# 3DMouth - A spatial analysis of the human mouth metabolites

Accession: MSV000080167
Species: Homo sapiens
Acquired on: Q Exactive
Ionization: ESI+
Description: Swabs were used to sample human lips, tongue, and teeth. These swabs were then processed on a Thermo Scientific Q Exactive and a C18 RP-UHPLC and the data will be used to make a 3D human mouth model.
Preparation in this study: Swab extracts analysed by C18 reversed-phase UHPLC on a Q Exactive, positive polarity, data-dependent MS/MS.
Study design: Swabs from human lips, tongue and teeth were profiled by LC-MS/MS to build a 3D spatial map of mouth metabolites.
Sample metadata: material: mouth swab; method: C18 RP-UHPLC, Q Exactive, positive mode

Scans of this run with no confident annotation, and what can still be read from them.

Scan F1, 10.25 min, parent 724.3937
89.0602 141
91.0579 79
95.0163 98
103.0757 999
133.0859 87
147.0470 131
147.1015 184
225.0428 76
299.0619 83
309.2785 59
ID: Fragments with one fitting formula: 89.0602 C4H9O2+. Ranked ion formulas (unconfirmed): C34H62NO13S+, score 0.12. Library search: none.

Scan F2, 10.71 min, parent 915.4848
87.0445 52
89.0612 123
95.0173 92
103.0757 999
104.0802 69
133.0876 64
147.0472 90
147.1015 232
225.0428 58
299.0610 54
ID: Fragments with one fitting formula: 89.0612 C4H9O2+, 87.0445 C4H7O2+. Formula: undetermined. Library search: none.

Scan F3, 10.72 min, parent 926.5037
87.0446 42 C4H7O2+
89.0602 103 C4H9O2+
95.0163 56
103.0757 999 C5H11O2+
104.0803 45
133.0863 58
147.0473 56
147.1015 175 C7H15O3+
225.0462 42
ID: Ion formula probably C43H76NO20+.
